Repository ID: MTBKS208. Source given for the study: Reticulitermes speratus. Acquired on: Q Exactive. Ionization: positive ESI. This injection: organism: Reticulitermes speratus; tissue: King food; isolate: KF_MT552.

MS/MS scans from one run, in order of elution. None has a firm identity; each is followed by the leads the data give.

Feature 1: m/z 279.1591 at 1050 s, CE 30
m=57.071;h=753 (C4H9+)
m=118.943;h=142
m=135.946;h=648
m=136.954;h=203
m=149.024;h=10000 (C8H5O3+ (C8H18O lost))
m=150.027;h=800
m=153.956;h=640
m=160.990;h=277
m=167.035;h=186
m=177.993;h=110
m=179.001;h=490
m=191.071;h=210
m=196.003;h=119
m=205.016;h=149
m=209.081;h=342
Result: Ion C16H23O4+, likely [M+H]+ of C16H22O4; structure open. The call may need more than this one scan. Confidence 0.70.
Structure candidates for C16H22O4 [M+H]+, most likely first: 30% Dibutyl phthalate, CCCCOC(=O)c1ccccc1C(=O)OCCCC; 7% Diisobutyl phthalate, CC(C)COC(=O)c1ccccc1C(=O)OCC(C)C; 63% other

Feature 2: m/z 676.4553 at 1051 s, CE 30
m=86.097;h=515 (C5H12N+)
m=125.000;h=208
m=184.074;h=10000 (C5H15NO4P+)
m=185.077;h=606
m=255.236;h=194
m=404.781;h=212
m=555.017;h=199
Result: Ion C35H67NO9P+, likely [M+H]+ of C35H66NO9P; structure open. Likely class: Glycerophospholipids. Confidence 0.87.

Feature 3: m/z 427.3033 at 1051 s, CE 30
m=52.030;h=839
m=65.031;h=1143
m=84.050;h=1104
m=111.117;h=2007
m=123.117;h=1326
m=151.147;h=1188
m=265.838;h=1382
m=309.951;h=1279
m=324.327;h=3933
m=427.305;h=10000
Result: Composition C22H44NaO6+; not identified further. Another ion of the same compound would help confirm this.

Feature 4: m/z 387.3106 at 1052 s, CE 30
m=71.086;h=2351 (C5H11+)
m=74.048;h=2411
m=95.086;h=4609 (C7H11+)
m=101.060;h=2830 (C5H9O2+)
m=129.055;h=6133 (C6H9O3+)
m=147.066;h=10000 (C6H11O4+)
m=169.086;h=3372 (C9H13O3+)
m=182.153;h=2512
m=219.966;h=2527
m=327.079;h=5283
Result: Ion C22H43O5+, likely [M+H]+ of C22H42O5; structure open. Likely class: Fatty Acyls. Confidence 0.72.

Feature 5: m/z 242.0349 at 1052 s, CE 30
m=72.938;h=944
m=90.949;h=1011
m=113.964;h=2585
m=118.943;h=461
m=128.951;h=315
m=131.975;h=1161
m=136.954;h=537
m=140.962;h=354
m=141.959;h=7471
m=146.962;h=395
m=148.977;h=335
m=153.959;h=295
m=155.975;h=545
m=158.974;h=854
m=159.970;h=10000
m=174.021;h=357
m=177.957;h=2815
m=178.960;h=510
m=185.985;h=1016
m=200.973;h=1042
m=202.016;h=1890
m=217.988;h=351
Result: Reads as inorganic or metal-containing ion. Confidence 0.80.

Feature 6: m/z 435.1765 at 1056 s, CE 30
m=54.080;h=697
m=57.034;h=3152 (C3H5O+)
m=75.045;h=6133 (C3H7O2+)
m=93.055;h=10000 (C3H9O3+)
m=97.065;h=986 (C6H9O+)
m=99.045;h=2218 (C5H7O2+)
m=106.065;h=1954 (C7H8N+)
m=132.045;h=5464 (C8H6NO+)
m=144.897;h=882
m=150.055;h=898 (C8H8NO2+)
m=169.016;h=983
m=225.102;h=1125
m=255.232;h=1151
m=269.093;h=1399 (C15H13N2O3+ (C6H14O5 lost))
m=372.024;h=856
m=417.171;h=1042
m=421.997;h=1050
Result: Best ion formula, uncertain: C21H27N2O8+. Confidence 0.63.
Structure candidates for C21H26N2O8 [M+H]+, most likely first: 18% O=C(Nc1ccc(Cc2ccc(NC(=O)OCC(O)CO)cc2)cc1)OCC(O)CO (in silico); 82% other

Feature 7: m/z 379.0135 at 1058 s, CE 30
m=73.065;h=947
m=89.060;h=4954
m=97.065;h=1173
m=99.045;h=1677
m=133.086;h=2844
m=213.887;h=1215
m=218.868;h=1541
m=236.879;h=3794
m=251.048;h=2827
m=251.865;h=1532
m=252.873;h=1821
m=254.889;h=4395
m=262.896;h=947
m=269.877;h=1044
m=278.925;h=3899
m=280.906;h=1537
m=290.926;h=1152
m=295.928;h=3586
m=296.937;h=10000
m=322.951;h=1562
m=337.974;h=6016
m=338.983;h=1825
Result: Reads as inorganic or metal-containing ion. Confidence 0.80.

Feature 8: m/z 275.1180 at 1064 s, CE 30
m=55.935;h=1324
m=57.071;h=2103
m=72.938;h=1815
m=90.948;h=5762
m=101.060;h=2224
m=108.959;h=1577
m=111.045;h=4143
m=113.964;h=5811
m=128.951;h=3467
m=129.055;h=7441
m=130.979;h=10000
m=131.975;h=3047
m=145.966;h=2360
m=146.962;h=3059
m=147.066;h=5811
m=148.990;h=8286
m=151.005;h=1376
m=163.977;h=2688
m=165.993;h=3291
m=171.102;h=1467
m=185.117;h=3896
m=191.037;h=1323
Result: Reads as iron adduct ion (FeC11H25NO3+). Confidence 0.91.

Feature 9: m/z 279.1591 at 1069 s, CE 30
m=57.071;h=695 (C4H9+)
m=118.943;h=119
m=135.946;h=512
m=136.954;h=143
m=149.024;h=10000 (C8H5O3+ (C8H18O lost))
m=150.027;h=944
m=153.956;h=442
m=160.990;h=135
m=167.035;h=158
m=179.001;h=378
m=191.070;h=236
m=209.081;h=266
Result: Tentatively Dibutyl phthalate, CCCCOC(=O)c1ccccc1C(=O)OCCCC or a related isomer (C16H22O4, [M+H]+). Likely class: Benzene and substituted derivatives. Confidence 0.55.
Structure candidates for C16H22O4 [M+H]+, most likely first: 55% Dibutyl phthalate, CCCCOC(=O)c1ccccc1C(=O)OCCCC; 11% Diisobutyl phthalate, CC(C)COC(=O)c1ccccc1C(=O)OCC(C)C; 34% other

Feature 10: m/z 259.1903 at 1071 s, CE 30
m=57.071;h=1993 (C4H9+)
m=69.071;h=692 (C5H9+ (C9H18O4 lost))
m=95.086;h=676 (C7H11+ (C7H16O4 lost))
m=101.060;h=4563 (C5H9O2+ (C9H18O2 lost))
m=109.101;h=776 (C8H13+ (C6H14O4 lost))
m=111.045;h=5337 (C6H7O2+ (C8H20O2 lost))
m=113.060;h=650 (C6H9O2+ (C8H18O2 lost))
m=129.055;h=10000 (C6H9O3+ (C8H18O lost))
m=130.058;h=1047
m=133.950;h=984
m=137.097;h=644 (C9H13O+ (C5H14O3 lost))
m=139.964;h=1072
m=147.066;h=7856 (C6H11O4+ (C8H16 lost))
m=151.961;h=1078
m=157.974;h=1643
m=158.949;h=760
m=174.985;h=5938
m=175.963;h=647
m=176.959;h=2278
m=177.005;h=739
m=185.118;h=1548 (C10H17O3+ (C4H10O lost))
m=217.032;h=1254
Result: Ion C14H27O4+, likely [M+H]+ of C14H26O4; structure open. Likely class: Fatty Acyls. Confidence 0.96.
Structure candidates for C14H26O4 [M+H]+, most likely first: 30% dibutyladipate, CCCCOC(=O)CCCCC(=O)OCCCC; 19% Diisobutyl adipate, CC(C)COC(=O)CCCCC(=O)OCC(C)C; 51% other

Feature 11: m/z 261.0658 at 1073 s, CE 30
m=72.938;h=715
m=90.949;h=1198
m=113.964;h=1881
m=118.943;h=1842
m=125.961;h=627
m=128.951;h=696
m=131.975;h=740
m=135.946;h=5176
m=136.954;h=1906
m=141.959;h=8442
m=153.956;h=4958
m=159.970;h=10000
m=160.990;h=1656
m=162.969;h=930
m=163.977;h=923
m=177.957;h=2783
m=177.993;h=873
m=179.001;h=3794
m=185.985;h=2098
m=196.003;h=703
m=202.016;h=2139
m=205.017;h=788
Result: Reads as iron adduct ion (FeC9H19NO4+). Confidence 0.83.

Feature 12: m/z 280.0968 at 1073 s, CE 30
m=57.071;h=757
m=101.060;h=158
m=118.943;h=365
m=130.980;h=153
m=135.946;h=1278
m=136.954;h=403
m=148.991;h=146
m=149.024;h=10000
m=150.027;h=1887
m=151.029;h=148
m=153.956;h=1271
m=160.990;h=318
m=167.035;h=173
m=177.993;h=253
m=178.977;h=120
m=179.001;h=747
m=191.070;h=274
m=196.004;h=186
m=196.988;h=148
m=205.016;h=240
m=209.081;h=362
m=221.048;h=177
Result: Ranked ion formulas (unconfirmed): C17H14NO3+ (36% of fragment height). Top candidate: [M+H]+ of C17H13NO3. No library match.

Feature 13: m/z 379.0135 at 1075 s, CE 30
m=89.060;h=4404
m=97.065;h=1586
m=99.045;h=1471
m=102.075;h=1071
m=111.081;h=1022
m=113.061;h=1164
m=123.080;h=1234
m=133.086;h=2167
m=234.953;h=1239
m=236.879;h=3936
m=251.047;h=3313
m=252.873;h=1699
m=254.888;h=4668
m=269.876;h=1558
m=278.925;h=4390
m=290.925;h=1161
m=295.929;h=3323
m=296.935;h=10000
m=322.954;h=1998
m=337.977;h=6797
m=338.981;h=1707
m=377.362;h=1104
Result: Reads as inorganic or metal-containing ion. Confidence 0.80.

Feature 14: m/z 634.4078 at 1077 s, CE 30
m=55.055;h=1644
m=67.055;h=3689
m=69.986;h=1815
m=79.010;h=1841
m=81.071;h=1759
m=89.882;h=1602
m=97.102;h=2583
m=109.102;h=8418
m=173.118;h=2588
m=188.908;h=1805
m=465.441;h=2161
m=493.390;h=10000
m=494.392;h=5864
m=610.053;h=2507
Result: Mass differences fit C2H8NO4P to 493.390. Formula: undetermined. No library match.

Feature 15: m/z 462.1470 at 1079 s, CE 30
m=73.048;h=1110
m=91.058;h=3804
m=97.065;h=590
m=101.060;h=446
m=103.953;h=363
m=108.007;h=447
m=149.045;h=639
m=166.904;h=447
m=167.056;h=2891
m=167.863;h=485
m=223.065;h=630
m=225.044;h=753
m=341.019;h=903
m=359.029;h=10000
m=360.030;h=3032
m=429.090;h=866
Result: Reads as siloxane background ion. Confidence 0.95.
